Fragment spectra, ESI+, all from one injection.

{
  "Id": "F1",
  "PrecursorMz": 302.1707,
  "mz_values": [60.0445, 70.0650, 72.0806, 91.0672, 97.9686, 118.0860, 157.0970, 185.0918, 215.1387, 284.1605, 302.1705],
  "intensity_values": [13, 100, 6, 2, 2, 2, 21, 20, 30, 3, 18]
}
Likely Ser-Pro-Val, CC(C)C(NC(=O)C1CCCN1C(=O)C(N)CO)C(=O)O or a close isomer (C13H23N3O5, [M+H]+). Likely class: Carboxylic acids and derivatives. Confidence 0.73. RT = 2.0 min.
Fragment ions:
  302.1705 C13H24N3O5+ (precursor)
  215.1387 C10H19N2O3+ loss of C3H5NO2
  185.0918 C8H13N2O3+
  157.0970 C7H13N2O2+
  72.0806 C4H10N+
  70.0650 C4H8N+
  60.0445 C2H6NO+
Ranked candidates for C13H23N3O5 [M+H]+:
  0.73 Ser-Pro-Val, CC(C)C(NC(=O)C1CCCN1C(=O)C(N)CO)C(=O)O
  0.27 none of these

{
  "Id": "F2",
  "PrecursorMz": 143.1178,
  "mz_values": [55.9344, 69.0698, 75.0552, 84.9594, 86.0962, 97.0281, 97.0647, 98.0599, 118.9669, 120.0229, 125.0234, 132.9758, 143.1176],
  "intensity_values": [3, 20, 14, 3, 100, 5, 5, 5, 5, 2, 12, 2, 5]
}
Likely formula C7H14N2O ([M+H]+, ion C7H15N2O+). Likely class: Carboxylic acids and derivatives. Confidence 0.83. RT = 2.0 min.
Fragment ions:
  143.1176 C7H15N2O+ (precursor)
  98.0599 C5H8NO+ loss of C2H7N
  97.0647 C6H9O+ loss of CH6N2
  86.0962 C5H12N+ loss of C2H3NO
  75.0552 C2H7N2O+ loss of C5H8
  69.0698 C5H9+ loss of C2H6N2O

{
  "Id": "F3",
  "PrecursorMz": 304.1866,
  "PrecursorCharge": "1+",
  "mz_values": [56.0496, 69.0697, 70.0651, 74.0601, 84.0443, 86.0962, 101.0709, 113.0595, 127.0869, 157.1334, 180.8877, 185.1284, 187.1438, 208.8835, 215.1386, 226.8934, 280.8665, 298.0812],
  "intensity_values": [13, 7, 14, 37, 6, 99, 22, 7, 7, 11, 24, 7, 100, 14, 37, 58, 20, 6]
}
Tentatively Thr-Ala-Ile, CCC(C)C(NC(=O)C(C)NC(=O)C(N)C(C)O)C(=O)O or a related isomer (C13H25N3O5, [M+H]+). Likely class: Polypeptides. Confidence 0.51. RT = 2.1 min.
Fragment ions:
  215.1386 C10H19N2O3+ loss of C3H7NO2
  187.1438 C9H19N2O2+
  185.1284 C9H17N2O2+
  157.1334 C8H17N2O+
  127.0869 C6H11N2O+
  113.0595 C6H9O2+
  101.0709 C4H9N2O+
  86.0962 C5H12N+
  84.0443 C4H6NO+
  74.0601 C3H8NO+
  70.0651 C4H8N+
  69.0697 C5H9+
  56.0496 C3H6N+

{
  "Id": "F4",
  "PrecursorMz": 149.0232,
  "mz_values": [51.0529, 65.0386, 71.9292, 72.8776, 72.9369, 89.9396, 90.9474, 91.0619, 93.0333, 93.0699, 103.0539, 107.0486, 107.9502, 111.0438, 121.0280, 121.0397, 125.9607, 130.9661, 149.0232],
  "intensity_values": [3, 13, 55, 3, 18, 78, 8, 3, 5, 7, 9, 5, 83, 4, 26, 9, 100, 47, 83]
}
Likely inorganic or metal-containing ion. Confidence 0.80. RT = 2.3 min

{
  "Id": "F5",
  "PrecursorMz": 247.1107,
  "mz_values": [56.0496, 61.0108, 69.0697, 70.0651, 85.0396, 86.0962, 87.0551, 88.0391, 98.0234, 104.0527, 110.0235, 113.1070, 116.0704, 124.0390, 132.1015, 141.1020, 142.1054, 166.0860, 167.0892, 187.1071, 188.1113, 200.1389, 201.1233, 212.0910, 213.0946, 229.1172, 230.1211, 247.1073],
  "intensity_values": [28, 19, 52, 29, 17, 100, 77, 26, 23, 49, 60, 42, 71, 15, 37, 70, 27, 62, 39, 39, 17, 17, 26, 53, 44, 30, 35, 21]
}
Likely Methionylproline, CSCCC(N)C(=O)N1CCCC1C(=O)O or a close isomer (C10H18N2O3S, [M+H]+). Likely class: Carboxylic acids and derivatives. A better scan would help confirm this. Confidence 0.72. RT = 2.0 min.
Fragment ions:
  201.1233 C9H17N2O3+ loss of CH2S
  187.1071 C8H15N2O3+ loss of C2H4S
  166.0860 C9H12NO2+ loss of CH7NOS
  141.1020 C7H13N2O+
  132.1015 C6H14NO2+
  124.0390 C6H6NO2+
  116.0704 C5H10NO2+
  113.1070 C6H13N2+
  110.0235 C5H4NO2+
  104.0527 C4H10NS+
  98.0234 C4H4NO2+
  88.0391 C3H6NO2+
  87.0551 C3H7N2O+
  86.0962 C5H12N+
  85.0396 C3H5N2O+
  70.0651 C4H8N+
  69.0697 C5H9+
  61.0108 C2H5S+
  56.0496 C3H6N+
Ranked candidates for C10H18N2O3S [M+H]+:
  0.72 Methionylproline, CSCCC(N)C(=O)N1CCCC1C(=O)O
  0.28 none of these

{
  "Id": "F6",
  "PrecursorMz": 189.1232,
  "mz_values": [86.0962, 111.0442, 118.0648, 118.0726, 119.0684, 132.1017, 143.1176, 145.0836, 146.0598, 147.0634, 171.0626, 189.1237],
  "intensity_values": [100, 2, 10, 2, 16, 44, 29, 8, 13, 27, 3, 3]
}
Tentatively Gly-Ile, CCC(C)C(NC(=O)CN)C(=O)O or a related isomer (C8H16N2O3, [M+H]+). Likely class: Carboxylic acids and derivatives. Confidence 0.58. RT = 2.4 min.
Fragment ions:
  189.1237 C8H17N2O3+ (precursor)
  143.1176 C7H15N2O+ loss of CH2O2
  132.1017 C6H14NO2+ loss of C2H3NO
  118.0648 C8H8N+ loss of H9NO3
  86.0962 C5H12N+
Ranked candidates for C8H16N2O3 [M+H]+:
  0.30 Gly-Leu, CC(C)CC(NC(=O)CN)C(=O)O
  0.11 Gly-Ile, CCC(C)C(NC(=O)CN)C(=O)O
  0.59 none of these

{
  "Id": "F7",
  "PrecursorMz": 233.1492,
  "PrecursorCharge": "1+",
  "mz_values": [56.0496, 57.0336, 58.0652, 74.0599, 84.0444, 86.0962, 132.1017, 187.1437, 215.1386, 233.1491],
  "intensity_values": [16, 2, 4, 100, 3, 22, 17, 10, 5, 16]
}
Likely formula C10H20N2O4 ([M+H]+, ion C10H21N2O4+). Likely class: Carboxylic acids and derivatives. Confidence 0.99. RT = 2.4 min.
Fragment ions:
  233.1491 C10H21N2O4+ (precursor)
  215.1386 C10H19N2O3+ loss of H2O
  187.1437 C9H19N2O2+ loss of CH2O2
  132.1017 C6H14NO2+
  86.0962 C5H12N+
  74.0599 C3H8NO+
  56.0496 C3H6N+
Ranked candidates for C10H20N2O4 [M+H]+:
  0.30 Threonylleucine, CC(C)CC(NC(=O)C(N)C(C)O)C(=O)O
  0.10 Thr-Ile, CCC(C)C(NC(=O)C(N)C(C)O)C(=O)O
  0.60 none of these

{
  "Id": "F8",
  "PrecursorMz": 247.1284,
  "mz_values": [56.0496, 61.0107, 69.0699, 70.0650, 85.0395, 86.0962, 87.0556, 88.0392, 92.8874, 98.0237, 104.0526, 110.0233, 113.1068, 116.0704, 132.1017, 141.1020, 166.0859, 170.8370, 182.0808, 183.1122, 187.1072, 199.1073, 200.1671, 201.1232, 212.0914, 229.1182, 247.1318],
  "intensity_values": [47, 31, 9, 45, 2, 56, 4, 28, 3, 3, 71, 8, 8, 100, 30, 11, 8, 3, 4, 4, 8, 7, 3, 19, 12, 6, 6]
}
Tentatively Asp-Ile, CCC(C)C(NC(=O)C(N)CC(=O)O)C(=O)O or a related isomer (C10H18N2O5, [M+H]+). Likely class: Carboxylic acids and derivatives. Confidence 0.62. RT = 2.4 min.
Fragment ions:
  229.1182 C10H17N2O4+ loss of H2O
  212.0914 C10H14NO4+ loss of H2O + NH3
  201.1232 C9H17N2O3+ loss of CH2O2
  199.1073 C9H15N2O3+ loss of CH4O2
  187.1072 C8H15N2O3+ loss of C2H4O2
  166.0859 C9H12NO2+ loss of CH7NO3
  141.1020 C7H13N2O+
  132.1017 C6H14NO2+
  116.0704 C5H10NO2+
  113.1068 C6H13N2+
  110.0233 C5H4NO2+
  88.0392 C3H6NO2+
  86.0962 C5H12N+
  70.0650 C4H8N+
  69.0699 C5H9+
  56.0496 C3H6N+
Ranked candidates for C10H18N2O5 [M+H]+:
  0.62 Asp-Ile, CCC(C)C(NC(=O)C(N)CC(=O)O)C(=O)O
  0.11 aspartylleucine, CC(C)CC(NC(=O)C(N)CC(=O)O)C(=O)O
  0.27 none of these

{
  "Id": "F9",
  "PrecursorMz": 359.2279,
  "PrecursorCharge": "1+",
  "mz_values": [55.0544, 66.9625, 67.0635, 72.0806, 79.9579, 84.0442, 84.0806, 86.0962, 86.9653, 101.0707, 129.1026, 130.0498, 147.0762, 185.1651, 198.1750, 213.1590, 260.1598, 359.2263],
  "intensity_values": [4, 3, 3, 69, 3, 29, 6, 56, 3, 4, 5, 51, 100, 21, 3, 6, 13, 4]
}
Likely formula C16H30N4O5 ([M+H]+, ion C16H31N4O5+). Likely class: Polypeptides. Confidence 1.00. RT = 2.4 min.
Fragment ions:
  359.2263 C16H31N4O5+ (precursor)
  260.1598 C11H22N3O4+ loss of C5H9NO
  213.1590 C11H21N2O2+
  185.1651 C10H21N2O+
  147.0762 C5H11N2O3+
  130.0498 C5H8NO3+
  129.1026 C6H13N2O+
  101.0707 C4H9N2O+
  86.0962 C5H12N+
  84.0806 C5H10N+
  84.0442 C4H6NO+
  72.0806 C4H10N+
  55.0544 C4H7+
Ranked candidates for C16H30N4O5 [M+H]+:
  0.21 Val-Leu-Gln, CC(C)CC(NC(=O)C(N)C(C)C)C(=O)NC(CCC(N)=O)C(=O)O
  0.12 Val-Ile-Gln, CCC(C)C(NC(=O)C(N)C(C)C)C(=O)NC(CCC(N)=O)C(=O)O
  0.67 none of these

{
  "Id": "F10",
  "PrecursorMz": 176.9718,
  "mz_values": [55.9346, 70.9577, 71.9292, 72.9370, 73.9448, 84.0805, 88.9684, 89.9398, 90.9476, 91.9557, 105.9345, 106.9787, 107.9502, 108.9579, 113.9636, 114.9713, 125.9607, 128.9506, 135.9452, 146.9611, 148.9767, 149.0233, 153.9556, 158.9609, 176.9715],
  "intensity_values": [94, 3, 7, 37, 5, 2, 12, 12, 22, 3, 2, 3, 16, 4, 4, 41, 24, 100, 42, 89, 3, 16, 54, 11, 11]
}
Likely inorganic or metal-containing ion. Confidence 0.80. RT = 2.0 min

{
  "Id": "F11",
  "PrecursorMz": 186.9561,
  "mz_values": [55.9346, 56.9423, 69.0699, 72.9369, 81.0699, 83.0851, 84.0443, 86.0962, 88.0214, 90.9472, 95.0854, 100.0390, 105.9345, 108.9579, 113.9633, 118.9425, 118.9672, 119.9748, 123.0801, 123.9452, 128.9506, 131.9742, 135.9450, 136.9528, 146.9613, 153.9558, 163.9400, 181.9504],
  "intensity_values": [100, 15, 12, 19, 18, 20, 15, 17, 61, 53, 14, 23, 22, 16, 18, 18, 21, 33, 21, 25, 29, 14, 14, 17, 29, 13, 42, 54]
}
Likely inorganic or metal-containing ion. Confidence 0.80. RT = 2.3 min

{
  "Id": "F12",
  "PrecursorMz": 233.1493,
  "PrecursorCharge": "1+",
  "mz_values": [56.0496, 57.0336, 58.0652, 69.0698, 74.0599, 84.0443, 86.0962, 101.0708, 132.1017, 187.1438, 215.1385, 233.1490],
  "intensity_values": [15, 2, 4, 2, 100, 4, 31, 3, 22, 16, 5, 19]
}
Likely formula C10H20N2O4 ([M+H]+, ion C10H21N2O4+). Likely class: Carboxylic acids and derivatives. Confidence 0.99. RT = 2.0 min.
Fragment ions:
  233.1490 C10H21N2O4+ (precursor)
  215.1385 C10H19N2O3+ loss of H2O
  187.1438 C9H19N2O2+ loss of CH2O2
  132.1017 C6H14NO2+
  86.0962 C5H12N+
  74.0599 C3H8NO+
  58.0652 C3H8N+
  56.0496 C3H6N+
Ranked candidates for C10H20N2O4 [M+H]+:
  0.30 Threonylleucine, CC(C)CC(NC(=O)C(N)C(C)O)C(=O)O
  0.10 Thr-Ile, CCC(C)C(NC(=O)C(N)C(C)O)C(=O)O
  0.60 none of these

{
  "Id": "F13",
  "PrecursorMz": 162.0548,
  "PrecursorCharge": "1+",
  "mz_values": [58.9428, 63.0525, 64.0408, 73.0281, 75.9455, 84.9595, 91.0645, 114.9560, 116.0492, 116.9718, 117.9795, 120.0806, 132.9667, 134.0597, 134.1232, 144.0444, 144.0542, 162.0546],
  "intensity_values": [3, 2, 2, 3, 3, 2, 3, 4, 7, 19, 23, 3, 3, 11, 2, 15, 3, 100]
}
Likely formula C9H7NO2 ([M+H]+, ion C9H8NO2+). RT = 1.8 min

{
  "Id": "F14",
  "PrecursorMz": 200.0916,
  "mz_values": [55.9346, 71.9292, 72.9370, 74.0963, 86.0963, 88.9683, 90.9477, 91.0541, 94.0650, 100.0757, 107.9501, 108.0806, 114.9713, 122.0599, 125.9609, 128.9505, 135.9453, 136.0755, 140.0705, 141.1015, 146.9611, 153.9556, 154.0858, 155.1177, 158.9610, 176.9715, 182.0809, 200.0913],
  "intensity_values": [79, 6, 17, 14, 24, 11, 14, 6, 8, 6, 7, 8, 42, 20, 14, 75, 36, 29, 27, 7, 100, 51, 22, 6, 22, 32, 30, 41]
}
The ion is C9H14NO4+. A better scan would help confirm this. Much of the strong signal is not assigned to this ion. RT = 1.8 min

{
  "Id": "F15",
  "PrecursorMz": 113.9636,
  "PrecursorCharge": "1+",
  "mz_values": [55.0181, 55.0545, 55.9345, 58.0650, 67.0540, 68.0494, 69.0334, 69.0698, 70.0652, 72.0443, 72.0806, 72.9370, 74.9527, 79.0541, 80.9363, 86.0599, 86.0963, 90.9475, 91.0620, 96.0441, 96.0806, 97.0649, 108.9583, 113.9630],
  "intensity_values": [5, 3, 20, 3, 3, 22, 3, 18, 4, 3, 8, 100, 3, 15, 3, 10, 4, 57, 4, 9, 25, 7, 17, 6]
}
Likely iron adduct ion: FeC2H4NO+. Confidence 0.97. RT = 2.5 min

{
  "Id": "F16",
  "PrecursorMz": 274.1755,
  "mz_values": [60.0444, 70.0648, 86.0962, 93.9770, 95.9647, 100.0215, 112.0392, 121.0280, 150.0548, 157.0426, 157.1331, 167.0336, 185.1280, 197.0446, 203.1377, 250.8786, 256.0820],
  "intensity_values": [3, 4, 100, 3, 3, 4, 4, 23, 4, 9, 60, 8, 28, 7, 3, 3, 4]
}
Likely formula C12H23N3O4 ([M+H]+, ion C12H24N3O4+). Likely class: Polypeptides. Confidence 0.98. RT = 2.2 min.
Fragment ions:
  185.1280 C9H17N2O2+ loss of C3H7NO2
  157.1331 C8H17N2O+
  121.0280 C7H5O2+
  86.0962 C5H12N+
Ranked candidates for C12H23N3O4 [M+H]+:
  0.13 Ile-Ala-Ala, CCC(C)C(N)C(=O)NC(C)C(=O)NC(C)C(=O)O
  0.07 Leu-Ala-Ala, CC(C)CC(N)C(=O)NC(C)C(=O)NC(C)C(=O)O
  0.05 Ala-Ile-Ala, CCC(C)C(NC(=O)C(C)N)C(=O)NC(C)C(=O)O
  0.03 Ala-Leu-Ala, CC(C)CC(NC(=O)C(C)N)C(=O)NC(C)C(=O)O
  0.72 none of these

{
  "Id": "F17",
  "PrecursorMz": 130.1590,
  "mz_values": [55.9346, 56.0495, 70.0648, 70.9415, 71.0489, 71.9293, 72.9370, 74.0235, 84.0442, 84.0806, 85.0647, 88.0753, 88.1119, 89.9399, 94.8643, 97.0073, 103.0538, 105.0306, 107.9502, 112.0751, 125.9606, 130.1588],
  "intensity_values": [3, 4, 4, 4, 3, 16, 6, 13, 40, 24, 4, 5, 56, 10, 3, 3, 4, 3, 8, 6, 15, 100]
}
Ion formula probably C8H20N+. RT = 2.2 min

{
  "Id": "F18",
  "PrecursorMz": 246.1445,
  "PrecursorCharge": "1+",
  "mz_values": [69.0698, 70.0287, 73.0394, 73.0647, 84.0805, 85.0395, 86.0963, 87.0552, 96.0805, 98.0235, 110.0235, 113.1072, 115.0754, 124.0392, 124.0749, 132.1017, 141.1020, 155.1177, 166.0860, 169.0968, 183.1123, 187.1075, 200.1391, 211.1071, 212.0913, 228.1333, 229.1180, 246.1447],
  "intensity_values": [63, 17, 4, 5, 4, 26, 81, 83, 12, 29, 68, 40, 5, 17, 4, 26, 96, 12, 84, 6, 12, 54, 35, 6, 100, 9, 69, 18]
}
Likely formula C10H19N3O4 ([M+H]+, ion C10H20N3O4+). Likely class: Carboxylic acids and derivatives. Confidence 1.00. RT = 1.8 min.
Fragment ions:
  246.1447 C10H20N3O4+ (precursor)
  229.1180 C10H17N2O4+ loss of NH3
  228.1333 C10H18N3O3+ loss of H2O
  211.1071 C10H15N2O3+ loss of H2O + NH3
  200.1391 C9H18N3O2+ loss of CH2O2
  187.1075 C8H15N2O3+ loss of C2H5NO
  183.1123 C9H15N2O2+ loss of CH5NO2
  169.0968 C8H13N2O2+ loss of C2H7NO2
  166.0860 C9H12NO2+ loss of CH8N2O2
  155.1177 C8H15N2O+ loss of C2H5NO3
  141.1020 C7H13N2O+
  132.1017 C6H14NO2+
  124.0392 C6H6NO2+
  115.0754 C6H11O2+
  113.1072 C6H13N2+
  110.0235 C5H4NO2+
  98.0235 C4H4NO2+
  96.0805 C6H10N+
  87.0552 C3H7N2O+
  86.0963 C5H12N+
  85.0395 C3H5N2O+
  84.0805 C5H10N+
  73.0647 C4H9O+
  70.0287 C3H4NO+
  69.0698 C5H9+
Ranked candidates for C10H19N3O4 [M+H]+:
  0.18 Asparaginyl-Isoleucine, CCC(C)C(NC(=O)C(N)CC(N)=O)C(=O)O
  0.04 Asn-Leu, CC(C)CC(NC(=O)C(N)CC(N)=O)C(=O)O
  0.78 none of these

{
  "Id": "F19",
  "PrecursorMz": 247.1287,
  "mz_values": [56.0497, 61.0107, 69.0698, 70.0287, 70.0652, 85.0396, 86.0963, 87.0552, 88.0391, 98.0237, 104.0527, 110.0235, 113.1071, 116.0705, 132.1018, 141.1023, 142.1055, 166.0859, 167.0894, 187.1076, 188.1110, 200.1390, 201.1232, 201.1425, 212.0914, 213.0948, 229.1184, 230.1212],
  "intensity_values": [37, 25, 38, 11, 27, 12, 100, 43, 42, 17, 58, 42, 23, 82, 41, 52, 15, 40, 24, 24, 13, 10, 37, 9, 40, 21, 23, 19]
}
Tentatively Asp-Ile, CCC(C)C(NC(=O)C(N)CC(=O)O)C(=O)O or a related isomer (C10H18N2O5, [M+H]+). Likely class: Carboxylic acids and derivatives. Confidence 0.61. RT = 2.1 min.
Fragment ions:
  229.1184 C10H17N2O4+ loss of H2O
  212.0914 C10H14NO4+ loss of H2O + NH3
  201.1232 C9H17N2O3+ loss of CH2O2
  187.1076 C8H15N2O3+ loss of C2H4O2
  166.0859 C9H12NO2+ loss of CH7NO3
  141.1023 C7H13N2O+
  132.1018 C6H14NO2+
  116.0705 C5H10NO2+
  113.1071 C6H13N2+
  110.0235 C5H4NO2+
  98.0237 C4H4NO2+
  88.0391 C3H6NO2+
  87.0552 C3H7N2O+
  86.0963 C5H12N+
  85.0396 C3H5N2O+
  70.0652 C4H8N+
  70.0287 C3H4NO+
  69.0698 C5H9+
  56.0497 C3H6N+
Ranked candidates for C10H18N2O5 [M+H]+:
  0.61 Asp-Ile, CCC(C)C(NC(=O)C(N)CC(=O)O)C(=O)O
  0.11 aspartylleucine, CC(C)CC(NC(=O)C(N)CC(=O)O)C(=O)O
  0.28 none of these

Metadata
Species: Mus musculus
MS platform: Q Exactive
Run details: material: feces; extract: 70% methanol
Title: BAAT knockout mouse metabolome
